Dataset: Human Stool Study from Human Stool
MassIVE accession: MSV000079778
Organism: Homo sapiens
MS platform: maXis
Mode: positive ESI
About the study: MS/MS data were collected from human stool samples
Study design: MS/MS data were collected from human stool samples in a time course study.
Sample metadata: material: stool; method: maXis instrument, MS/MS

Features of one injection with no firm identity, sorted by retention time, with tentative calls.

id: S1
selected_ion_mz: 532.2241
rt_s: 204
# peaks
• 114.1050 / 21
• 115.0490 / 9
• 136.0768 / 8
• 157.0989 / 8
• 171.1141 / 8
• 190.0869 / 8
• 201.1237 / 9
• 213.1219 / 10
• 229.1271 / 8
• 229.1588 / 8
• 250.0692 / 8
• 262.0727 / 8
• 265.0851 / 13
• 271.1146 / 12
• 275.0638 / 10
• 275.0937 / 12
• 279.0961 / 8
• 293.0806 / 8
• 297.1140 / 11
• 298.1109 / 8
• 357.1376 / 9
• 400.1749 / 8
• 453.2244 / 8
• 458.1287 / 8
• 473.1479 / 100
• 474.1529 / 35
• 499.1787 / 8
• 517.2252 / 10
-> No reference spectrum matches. Formula: undetermined. Precursor loses C3H9N to 473.1479. Fragments with one fitting formula: 115.0490 C4H7N2O2+.

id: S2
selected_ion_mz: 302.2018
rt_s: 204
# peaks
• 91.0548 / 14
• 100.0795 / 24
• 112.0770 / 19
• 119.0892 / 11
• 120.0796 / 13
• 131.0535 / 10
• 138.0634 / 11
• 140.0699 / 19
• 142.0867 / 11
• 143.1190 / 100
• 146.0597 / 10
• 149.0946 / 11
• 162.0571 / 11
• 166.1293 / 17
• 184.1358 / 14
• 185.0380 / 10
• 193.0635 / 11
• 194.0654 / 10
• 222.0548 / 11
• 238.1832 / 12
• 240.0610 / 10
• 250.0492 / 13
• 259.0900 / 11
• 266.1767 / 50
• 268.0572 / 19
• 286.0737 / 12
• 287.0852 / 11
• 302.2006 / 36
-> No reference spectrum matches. Formula: undetermined. Precursor loses CH2O2 + H2O to 238.1832. Fragments with one fitting formula: 143.1190 C7H15N2O+, 91.0548 C7H7+.

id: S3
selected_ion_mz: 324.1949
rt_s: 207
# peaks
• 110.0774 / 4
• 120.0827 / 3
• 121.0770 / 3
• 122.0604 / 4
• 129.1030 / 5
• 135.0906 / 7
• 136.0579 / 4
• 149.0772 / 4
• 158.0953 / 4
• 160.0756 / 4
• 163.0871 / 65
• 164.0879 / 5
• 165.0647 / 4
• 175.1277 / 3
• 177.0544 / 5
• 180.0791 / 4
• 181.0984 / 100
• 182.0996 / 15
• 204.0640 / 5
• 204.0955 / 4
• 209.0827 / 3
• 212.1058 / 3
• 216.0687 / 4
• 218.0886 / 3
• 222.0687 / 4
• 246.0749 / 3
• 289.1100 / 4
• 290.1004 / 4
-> Ion formula probably C21H26NO2+. This scan alone may not settle the call. Some main peaks are unassigned, so the spectrum may be mixed.

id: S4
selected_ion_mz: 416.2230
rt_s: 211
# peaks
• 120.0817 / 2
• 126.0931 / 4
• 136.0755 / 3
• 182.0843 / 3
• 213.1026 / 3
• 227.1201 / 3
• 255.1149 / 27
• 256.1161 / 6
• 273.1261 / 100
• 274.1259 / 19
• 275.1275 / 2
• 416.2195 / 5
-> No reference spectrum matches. Candidate ion formulas, none certain: C19H34N3O5S+ (93% of fragment height).

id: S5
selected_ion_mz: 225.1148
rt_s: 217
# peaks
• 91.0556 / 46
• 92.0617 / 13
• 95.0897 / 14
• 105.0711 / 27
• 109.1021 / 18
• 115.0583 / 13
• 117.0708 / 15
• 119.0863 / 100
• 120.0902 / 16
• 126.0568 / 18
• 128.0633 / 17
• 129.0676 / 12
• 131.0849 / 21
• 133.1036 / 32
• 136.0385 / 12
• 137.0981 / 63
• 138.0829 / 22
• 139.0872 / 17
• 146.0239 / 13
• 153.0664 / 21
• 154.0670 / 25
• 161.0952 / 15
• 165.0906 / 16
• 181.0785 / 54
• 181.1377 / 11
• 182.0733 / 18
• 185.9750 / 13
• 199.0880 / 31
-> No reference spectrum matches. Formula: undetermined. Fragments with one fitting formula: 109.1021 C8H13+.

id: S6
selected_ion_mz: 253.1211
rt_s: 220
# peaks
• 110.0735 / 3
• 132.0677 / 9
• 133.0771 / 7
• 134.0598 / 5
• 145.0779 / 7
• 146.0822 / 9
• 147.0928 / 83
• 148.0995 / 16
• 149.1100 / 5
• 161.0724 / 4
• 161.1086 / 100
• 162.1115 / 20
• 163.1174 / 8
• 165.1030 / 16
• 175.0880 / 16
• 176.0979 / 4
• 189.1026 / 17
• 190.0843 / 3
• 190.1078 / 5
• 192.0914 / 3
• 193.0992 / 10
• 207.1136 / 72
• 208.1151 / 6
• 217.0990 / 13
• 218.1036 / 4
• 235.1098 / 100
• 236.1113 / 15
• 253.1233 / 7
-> Composition C12H17N2O4+; not identified further.

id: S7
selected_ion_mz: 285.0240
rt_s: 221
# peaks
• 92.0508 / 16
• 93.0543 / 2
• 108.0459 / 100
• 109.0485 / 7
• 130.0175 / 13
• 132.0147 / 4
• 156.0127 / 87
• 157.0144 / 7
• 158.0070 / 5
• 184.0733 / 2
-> [M+H]+ of C10H9ClN4O2S, probably Sulfachloropyridazine, Nc1ccc(S(=O)(=O)Nc2ccc(Cl)nn2)cc1.

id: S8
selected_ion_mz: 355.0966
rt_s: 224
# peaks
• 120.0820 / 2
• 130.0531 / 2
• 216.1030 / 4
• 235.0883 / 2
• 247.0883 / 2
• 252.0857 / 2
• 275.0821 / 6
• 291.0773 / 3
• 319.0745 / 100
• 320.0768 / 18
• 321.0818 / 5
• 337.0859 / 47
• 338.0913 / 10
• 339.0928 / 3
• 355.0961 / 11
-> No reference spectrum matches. Formula: undetermined. Precursor loses H2O to 337.0859, 2 H2O to 319.0745.

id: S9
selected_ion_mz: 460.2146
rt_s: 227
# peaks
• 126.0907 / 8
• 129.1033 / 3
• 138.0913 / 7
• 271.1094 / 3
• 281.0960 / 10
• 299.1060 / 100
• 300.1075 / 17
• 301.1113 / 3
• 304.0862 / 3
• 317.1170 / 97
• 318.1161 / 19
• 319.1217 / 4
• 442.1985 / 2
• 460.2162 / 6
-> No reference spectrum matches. Candidate ion formulas, none certain: C20H34N3O7S+ (100% of fragment height).

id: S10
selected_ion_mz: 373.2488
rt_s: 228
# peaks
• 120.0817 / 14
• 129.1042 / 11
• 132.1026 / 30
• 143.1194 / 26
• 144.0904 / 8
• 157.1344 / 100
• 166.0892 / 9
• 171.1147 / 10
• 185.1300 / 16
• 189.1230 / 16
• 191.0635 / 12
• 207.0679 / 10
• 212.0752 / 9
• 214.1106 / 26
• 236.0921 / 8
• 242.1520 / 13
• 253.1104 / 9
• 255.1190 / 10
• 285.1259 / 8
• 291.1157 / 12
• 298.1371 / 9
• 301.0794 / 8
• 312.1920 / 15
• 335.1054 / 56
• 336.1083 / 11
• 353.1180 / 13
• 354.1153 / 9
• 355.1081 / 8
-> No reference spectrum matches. Formula: undetermined. Fragments with one fitting formula: 157.1344 C8H17N2O+, 132.1026 C6H14NO2+.

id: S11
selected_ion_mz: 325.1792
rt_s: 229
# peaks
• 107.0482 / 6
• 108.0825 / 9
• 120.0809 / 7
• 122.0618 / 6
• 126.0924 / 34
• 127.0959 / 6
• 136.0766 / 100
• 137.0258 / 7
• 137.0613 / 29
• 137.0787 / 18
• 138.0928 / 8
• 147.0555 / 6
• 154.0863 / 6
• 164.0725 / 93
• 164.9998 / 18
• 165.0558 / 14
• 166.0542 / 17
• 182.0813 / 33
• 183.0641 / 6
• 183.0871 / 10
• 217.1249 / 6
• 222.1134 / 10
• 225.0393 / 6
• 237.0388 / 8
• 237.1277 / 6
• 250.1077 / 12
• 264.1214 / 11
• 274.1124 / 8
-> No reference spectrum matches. Formula: undetermined. Fragments with one fitting formula: 126.0924 C7H12NO+, 120.0809 C8H10N+.

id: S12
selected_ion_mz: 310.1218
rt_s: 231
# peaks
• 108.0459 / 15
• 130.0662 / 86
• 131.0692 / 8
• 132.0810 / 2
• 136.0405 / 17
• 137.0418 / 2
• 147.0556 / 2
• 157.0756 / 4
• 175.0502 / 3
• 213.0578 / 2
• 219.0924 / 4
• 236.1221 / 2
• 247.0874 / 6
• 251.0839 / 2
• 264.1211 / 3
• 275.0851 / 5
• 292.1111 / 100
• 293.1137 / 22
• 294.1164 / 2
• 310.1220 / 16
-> Ion formula probably C17H16N3O3+. This scan alone may not settle the call.

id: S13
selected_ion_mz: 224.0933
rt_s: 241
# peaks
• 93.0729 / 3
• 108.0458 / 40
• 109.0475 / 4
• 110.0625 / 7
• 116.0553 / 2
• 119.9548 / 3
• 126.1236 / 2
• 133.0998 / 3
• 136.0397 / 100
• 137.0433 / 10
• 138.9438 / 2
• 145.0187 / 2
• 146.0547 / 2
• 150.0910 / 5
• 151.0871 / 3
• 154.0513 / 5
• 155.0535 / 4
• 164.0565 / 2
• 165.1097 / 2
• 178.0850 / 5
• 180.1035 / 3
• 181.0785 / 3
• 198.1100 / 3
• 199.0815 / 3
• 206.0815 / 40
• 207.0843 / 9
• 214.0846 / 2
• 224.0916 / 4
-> Likely formula C11H13NO4 ([M+H]+, ion C11H14NO4+). This scan alone may not settle the call.
Assigned peaks: 224.0916 C11H14NO4+ precursor; 206.0815 C11H12NO3+; 178.0850 C10H12NO2+; 150.0910 C9H12NO+; 136.0397 C7H6NO2+

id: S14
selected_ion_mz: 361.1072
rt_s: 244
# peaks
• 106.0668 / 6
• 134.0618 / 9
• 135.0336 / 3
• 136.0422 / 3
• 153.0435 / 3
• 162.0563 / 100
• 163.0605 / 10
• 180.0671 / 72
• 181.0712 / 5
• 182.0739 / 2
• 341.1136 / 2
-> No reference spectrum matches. Formula: undetermined.

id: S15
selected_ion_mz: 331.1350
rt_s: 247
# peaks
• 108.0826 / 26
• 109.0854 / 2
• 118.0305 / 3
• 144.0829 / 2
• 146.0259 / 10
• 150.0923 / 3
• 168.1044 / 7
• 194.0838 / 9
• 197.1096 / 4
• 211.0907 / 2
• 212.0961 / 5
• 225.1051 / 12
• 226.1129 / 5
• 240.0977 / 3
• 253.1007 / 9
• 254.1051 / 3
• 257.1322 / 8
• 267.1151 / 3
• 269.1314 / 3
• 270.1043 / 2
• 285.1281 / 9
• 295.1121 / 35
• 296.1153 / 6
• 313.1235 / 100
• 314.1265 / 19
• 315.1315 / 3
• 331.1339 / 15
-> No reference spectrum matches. Formula: undetermined. Precursor loses H2O to 313.1235, 2 H2O to 295.1121.

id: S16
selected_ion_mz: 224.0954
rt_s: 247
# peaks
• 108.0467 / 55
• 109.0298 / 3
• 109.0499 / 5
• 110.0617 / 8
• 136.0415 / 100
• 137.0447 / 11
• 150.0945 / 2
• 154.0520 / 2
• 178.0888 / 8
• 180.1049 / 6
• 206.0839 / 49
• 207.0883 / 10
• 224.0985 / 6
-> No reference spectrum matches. Candidate ion formulas, none certain: C8H18NO4S+ (67% of fragment height). Top candidate: [M+H]+ of C8H17NO4S. Assuming C8H18NO4S+: fragments: 206.0839 C8H16NO3S+, 180.1049 C7H18NO2S+, 178.0888 C7H16NO2S+, 136.0415 C4H10NO2S+, 108.0467 C3H10NOS+. Precursor loses H2O to 206.0839.

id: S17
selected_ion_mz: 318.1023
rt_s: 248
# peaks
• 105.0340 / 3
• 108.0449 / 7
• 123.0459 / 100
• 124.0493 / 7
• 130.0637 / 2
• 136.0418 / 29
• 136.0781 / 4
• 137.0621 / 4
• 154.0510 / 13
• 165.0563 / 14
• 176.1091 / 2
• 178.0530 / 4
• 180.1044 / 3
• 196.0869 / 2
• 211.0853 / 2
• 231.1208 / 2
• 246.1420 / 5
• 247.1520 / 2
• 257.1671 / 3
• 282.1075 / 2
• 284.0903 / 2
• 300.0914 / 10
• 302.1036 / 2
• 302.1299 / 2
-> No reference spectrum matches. Formula: undetermined.

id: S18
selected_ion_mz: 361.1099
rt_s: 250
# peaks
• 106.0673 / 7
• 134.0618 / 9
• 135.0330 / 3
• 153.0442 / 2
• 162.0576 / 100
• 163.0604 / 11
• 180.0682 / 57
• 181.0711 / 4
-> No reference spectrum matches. Candidate ion formulas, none certain: C11H25N2O7S2+ (100% of fragment height).

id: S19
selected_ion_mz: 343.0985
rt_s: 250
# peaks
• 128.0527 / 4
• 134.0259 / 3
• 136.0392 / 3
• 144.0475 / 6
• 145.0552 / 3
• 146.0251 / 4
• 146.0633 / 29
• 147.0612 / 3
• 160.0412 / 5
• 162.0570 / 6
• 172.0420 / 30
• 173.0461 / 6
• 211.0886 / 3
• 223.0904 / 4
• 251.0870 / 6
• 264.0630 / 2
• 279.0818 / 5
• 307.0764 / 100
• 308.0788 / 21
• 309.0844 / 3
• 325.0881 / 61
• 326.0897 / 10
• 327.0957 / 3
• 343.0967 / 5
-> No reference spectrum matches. Formula: undetermined. Precursor loses H2O to 325.0881, 2 H2O to 307.0764.
